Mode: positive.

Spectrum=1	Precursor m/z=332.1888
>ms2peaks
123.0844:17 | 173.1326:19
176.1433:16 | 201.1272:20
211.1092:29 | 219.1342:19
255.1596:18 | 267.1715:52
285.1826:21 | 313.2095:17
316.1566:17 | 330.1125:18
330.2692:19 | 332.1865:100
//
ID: Tentative composition C16H30NO4S+. This scan alone may not settle the call. Elutes at 236 s.

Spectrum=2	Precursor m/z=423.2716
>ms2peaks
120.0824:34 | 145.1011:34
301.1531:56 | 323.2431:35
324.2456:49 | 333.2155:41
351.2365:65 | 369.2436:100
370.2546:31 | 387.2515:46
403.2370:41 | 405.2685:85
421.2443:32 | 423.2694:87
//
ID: Mass differences fit 2 H2O to 387.2515. Small ions: 145.1011 C11H13+. Elutes at 239 s.

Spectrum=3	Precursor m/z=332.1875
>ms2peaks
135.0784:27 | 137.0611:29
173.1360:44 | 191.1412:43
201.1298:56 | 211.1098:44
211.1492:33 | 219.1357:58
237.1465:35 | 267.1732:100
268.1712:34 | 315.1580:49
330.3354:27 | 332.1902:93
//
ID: Mass differences fit CH2O2 + H2O to 268.1712. Elutes at 236 s.

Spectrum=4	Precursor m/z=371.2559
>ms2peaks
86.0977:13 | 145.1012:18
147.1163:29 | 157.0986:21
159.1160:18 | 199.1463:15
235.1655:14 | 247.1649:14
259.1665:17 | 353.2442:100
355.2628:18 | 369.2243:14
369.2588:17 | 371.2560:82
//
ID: Mass differences fit H2O to 353.2442. Small ions: 145.1012 C11H13+, 86.0977 C5H12N+. Tentative formulas, best first: C19H35N2O5+ 0.31. Elutes at 249 s.

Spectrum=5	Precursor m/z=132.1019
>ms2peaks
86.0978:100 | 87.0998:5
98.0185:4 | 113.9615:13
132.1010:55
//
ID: Ion formula C6H14NO2+; adduct and structure open. This scan alone may not settle the call. Elutes at 244 s.

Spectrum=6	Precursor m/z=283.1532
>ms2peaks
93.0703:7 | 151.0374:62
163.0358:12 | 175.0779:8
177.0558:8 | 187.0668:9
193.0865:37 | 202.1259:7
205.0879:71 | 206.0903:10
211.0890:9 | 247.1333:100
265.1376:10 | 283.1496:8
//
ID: Ion C15H23O5+, likely [M+H]+ of C15H22O5; structure open. Elutes at 239 s.
Peak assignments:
93.0703 = C7H9+
151.0374 = C8H7O3+
193.0865 = C11H13O3+ loss of C4H10O2
247.1333 = C15H19O3+ loss of 2 H2O

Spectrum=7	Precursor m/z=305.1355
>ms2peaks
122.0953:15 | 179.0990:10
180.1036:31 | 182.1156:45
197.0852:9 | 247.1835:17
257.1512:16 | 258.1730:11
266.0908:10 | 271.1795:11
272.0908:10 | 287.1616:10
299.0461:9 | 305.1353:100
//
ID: Ion formula C15H22NaO5+; adduct and structure open. Another ion of the same compound would help confirm this. Elutes at 256 s.

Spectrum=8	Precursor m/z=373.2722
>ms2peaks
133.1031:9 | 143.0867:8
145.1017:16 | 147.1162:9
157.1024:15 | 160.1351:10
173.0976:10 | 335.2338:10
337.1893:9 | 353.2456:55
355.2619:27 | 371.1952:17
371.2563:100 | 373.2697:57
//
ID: Tentative composition C24H37O3+. Elutes at 248 s.

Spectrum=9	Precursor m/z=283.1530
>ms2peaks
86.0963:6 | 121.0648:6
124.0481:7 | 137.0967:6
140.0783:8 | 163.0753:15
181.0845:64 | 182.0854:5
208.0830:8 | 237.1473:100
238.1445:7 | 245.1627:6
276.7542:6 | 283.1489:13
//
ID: Ion C15H23O5+, likely [M+H]+ of C15H22O5; structure open. Elutes at 250 s.
Peak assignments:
121.0648 = C8H9O+
137.0967 = C9H13O+
163.0753 = C10H11O2+
181.0845 = C10H13O3+
237.1473 = C14H21O3+ loss of CH2O2

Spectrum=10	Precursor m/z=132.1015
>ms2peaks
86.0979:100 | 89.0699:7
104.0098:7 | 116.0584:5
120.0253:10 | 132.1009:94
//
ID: Ion formula C6H14NO2+; adduct and structure open. This scan alone may not settle the call. Elutes at 234 s.

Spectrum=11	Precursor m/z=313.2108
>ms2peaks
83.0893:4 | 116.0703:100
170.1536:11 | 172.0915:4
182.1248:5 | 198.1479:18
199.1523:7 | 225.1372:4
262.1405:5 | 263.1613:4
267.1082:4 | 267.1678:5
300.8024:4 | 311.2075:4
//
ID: Ion C16H29N2O4+, likely [M+H]+ of C16H28N2O4; structure open. Class: Carboxylic acids and derivatives. Elutes at 242 s.
Peak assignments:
116.0703 = C5H10NO2+
170.1536 = C10H20NO+
198.1479 = C11H20NO2+
267.1678 = C14H23N2O3+ loss of C2H6O

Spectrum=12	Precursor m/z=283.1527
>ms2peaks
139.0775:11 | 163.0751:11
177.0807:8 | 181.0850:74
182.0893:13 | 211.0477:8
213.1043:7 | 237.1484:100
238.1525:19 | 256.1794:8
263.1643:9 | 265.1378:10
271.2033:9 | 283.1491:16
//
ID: Ion C15H23O5+, likely [M+H]+ of C15H22O5; structure open. Elutes at 252 s.
Peak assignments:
163.0751 = C10H11O2+
181.0850 = C10H13O3+
237.1484 = C14H21O3+ loss of CH2O2

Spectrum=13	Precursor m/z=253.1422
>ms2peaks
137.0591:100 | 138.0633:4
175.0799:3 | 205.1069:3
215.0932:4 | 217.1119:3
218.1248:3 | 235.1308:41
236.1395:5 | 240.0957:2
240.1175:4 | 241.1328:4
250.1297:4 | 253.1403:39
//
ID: Ion C14H21O4+, likely [M+H]+ of C14H20O4; structure open. Elutes at 252 s.
Structure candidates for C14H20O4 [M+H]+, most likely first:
11% COc1cc(CCCCCCC(=O)O)ccc1O (in silico)
4% ethyl 2-[(3-hydroxy-4-methoxyphenyl)methyl]butanoate, CCOC(=O)C(CC)Cc1ccc(OC)c(O)c1
4% 7-(2-hydroxy-4-methoxyphenyl)heptanoic acid, COc1ccc(CCCCCCC(=O)O)c(O)c1
81% none of these
Peak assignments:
137.0591 = C8H9O2+
235.1308 = C14H19O3+ loss of H2O
253.1403 = C14H21O4+ precursor

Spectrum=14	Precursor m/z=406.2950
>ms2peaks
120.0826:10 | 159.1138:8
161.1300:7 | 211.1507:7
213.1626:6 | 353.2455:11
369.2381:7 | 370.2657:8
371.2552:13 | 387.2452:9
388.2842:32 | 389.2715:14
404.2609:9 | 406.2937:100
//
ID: Ion formula C24H40NO4+; adduct and structure open. Elutes at 243 s.

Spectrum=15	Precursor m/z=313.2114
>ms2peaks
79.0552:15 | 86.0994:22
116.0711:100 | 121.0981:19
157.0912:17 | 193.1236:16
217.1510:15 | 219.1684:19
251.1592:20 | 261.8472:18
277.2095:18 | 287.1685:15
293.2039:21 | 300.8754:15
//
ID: Tentative composition C16H29N2O4+. This scan alone may not settle the call. Much of the strong signal is not assigned to this ion. Elutes at 246 s.

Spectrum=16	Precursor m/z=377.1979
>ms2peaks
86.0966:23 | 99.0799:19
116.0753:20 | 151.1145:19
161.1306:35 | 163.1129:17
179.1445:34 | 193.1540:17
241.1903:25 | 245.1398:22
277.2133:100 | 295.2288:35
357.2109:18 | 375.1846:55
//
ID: Small ions: 86.0966 C5H12N+. Elutes at 233 s.

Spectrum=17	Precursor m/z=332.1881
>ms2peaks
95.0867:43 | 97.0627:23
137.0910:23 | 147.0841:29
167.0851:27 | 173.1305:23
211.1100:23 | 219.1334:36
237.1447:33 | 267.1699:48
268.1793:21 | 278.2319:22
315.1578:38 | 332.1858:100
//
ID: Tentative composition C16H30NO4S+. This scan alone may not settle the call. Much of the strong signal is not assigned to this ion. Elutes at 238 s.

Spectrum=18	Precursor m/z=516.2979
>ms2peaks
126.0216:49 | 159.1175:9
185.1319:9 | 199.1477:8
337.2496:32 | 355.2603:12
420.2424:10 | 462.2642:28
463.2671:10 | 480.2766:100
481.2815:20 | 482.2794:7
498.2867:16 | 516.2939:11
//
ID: Tentatively taurohyocholic acid, CC(CCC(=O)NCCS(=O)(=O)O)C1CCC2C3C(O)C(O)C4CC(O)CCC4(C)C3CCC12C (C26H45NO7S, [M+H]+). Class: Steroids and steroid derivatives. Elutes at 235 s.
Structure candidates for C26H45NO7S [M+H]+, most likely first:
55% taurohyocholic acid, CC(CCC(=O)NCCS(=O)(=O)O)C1CCC2C3C(O)C(O)C4CC(O)CCC4(C)C3CCC12C
7% CC(CCC(=O)NCCS(=O)(=O)O)C1CCC2C3CC(O)C4CC(O)CCC4(C)C3CC(O)C12C
5% CC(CCC(=O)NCCS(=O)(=O)O)C1CCC2C3(O)CCC4CC(O)CCC4(C)C3CC(O)C12C
33% none of these
Peak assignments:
126.0216 = C2H8NO3S+
159.1175 = C12H15+
185.1319 = C14H17+
199.1477 = C15H19+
337.2496 = C24H33O+
355.2603 = C24H35O2+
420.2424 = C20H38NO6S+ loss of C6H8O
462.2642 = C26H40NO4S+ loss of 3 H2O
480.2766 = C26H42NO5S+ loss of 2 H2O
498.2867 = C26H44NO6S+ loss of H2O
516.2939 = C26H46NO7S+ precursor

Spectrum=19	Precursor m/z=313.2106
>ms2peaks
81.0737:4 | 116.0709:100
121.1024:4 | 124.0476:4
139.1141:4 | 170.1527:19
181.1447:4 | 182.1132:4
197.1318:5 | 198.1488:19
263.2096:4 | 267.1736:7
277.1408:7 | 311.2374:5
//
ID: Tentative composition C16H29N2O4+. Elutes at 241 s.
Peak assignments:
116.0709 = C5H10NO2+
170.1527 = C10H20NO+
197.1318 = C15H17+
198.1488 = C11H20NO2+

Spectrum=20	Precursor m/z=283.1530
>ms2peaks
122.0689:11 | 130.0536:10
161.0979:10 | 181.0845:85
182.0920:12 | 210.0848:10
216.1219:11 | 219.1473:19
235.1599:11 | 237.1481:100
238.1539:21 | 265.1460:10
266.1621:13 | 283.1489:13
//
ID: Ion C15H23O5+, likely [M+H]+ of C15H22O5; structure open. Elutes at 253 s.
Peak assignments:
181.0845 = C10H13O3+
237.1481 = C14H21O3+ loss of CH2O2

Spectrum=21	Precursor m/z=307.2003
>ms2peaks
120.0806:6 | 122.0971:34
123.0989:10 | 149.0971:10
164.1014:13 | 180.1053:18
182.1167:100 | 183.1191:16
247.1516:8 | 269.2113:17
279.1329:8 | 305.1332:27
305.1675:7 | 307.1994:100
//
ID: Tentative composition C17H27N2O3+. This scan alone may not settle the call. Elutes at 257 s.
Peak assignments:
120.0806 = C8H10N+
122.0971 = C8H12N+
149.0971 = C10H13O+
182.1167 = C10H16NO2+
307.1994 = C17H27N2O3+ precursor

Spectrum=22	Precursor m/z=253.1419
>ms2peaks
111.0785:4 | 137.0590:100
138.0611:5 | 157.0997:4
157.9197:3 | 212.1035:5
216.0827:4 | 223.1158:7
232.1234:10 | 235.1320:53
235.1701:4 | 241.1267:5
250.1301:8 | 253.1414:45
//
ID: Ion C14H21O4+, likely [M+H]+ of C14H20O4; structure open. This scan alone may not settle the call. Elutes at 254 s.
Peak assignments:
137.0590 = C8H9O2+
235.1320 = C14H19O3+ loss of H2O
253.1414 = C14H21O4+ precursor

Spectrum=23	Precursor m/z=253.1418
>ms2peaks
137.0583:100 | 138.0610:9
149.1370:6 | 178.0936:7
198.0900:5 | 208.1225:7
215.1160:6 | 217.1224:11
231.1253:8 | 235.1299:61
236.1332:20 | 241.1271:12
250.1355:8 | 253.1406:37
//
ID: Ion C14H21O4+, likely [M+H]+ of C14H20O4; structure open. This scan alone may not settle the call. Elutes at 255 s.
Peak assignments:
137.0583 = C8H9O2+
217.1224 = C14H17O2+ loss of 2 H2O
253.1406 = C14H21O4+ precursor

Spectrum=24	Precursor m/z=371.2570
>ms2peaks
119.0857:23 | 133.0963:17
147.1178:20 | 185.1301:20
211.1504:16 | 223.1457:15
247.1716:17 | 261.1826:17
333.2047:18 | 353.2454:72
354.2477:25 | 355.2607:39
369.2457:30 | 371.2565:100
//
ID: Ion formula C24H35O3+; adduct and structure open. May be an in-source fragment. Elutes at 251 s.

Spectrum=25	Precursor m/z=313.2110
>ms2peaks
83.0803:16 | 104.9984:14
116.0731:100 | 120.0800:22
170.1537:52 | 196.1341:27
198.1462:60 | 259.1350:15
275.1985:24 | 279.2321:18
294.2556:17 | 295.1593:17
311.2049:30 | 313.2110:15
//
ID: Ion formula C16H29N2O4+; adduct and structure open. This scan alone may not settle the call. Much of the strong signal is not assigned to this ion. Elutes at 245 s.

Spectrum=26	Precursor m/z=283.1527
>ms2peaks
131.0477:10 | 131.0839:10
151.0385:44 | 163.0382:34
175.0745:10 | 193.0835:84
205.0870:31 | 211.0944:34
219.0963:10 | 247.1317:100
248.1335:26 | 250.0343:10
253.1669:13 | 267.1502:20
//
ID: Ion C15H23O5+, likely [M+H]+ of C15H22O5; structure open. Elutes at 240 s.
Peak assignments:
131.0477 = C9H7O+
131.0839 = C10H11+
151.0385 = C8H7O3+
205.0870 = C12H13O3+ loss of C3H10O2
211.0944 = C11H15O4+ loss of C4H8O
247.1317 = C15H19O3+ loss of 2 H2O

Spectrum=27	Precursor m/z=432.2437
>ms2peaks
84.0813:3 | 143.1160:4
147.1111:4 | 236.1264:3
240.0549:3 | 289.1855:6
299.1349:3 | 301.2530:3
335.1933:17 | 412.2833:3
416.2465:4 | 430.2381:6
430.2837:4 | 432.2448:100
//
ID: Ion C21H35N3NaO5+, likely [M+Na]+ of C21H35N3O5; structure open. Another ion of the same compound would help confirm this. Elutes at 255 s.
Peak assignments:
84.0813 = C5H10N+
147.1111 = C6H15N2O2+
289.1855 = C15H26N2NaO2+
299.1349 = C15H20N2NaO3+
432.2448 = C21H35N3NaO5+ precursor

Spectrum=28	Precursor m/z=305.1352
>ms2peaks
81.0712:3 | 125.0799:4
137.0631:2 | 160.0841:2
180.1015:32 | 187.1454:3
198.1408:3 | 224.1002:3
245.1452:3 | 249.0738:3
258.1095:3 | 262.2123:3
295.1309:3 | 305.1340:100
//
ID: Ion formula C15H22NaO5+; adduct and structure open. Another ion of the same compound would help confirm this. Elutes at 251 s.

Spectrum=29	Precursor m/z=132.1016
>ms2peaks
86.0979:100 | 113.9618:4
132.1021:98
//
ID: Tentative composition C6H14NO2+. This scan alone may not settle the call. Elutes at 243 s.

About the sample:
Source: Mus musculus
Mass spectrometer: maXis
Study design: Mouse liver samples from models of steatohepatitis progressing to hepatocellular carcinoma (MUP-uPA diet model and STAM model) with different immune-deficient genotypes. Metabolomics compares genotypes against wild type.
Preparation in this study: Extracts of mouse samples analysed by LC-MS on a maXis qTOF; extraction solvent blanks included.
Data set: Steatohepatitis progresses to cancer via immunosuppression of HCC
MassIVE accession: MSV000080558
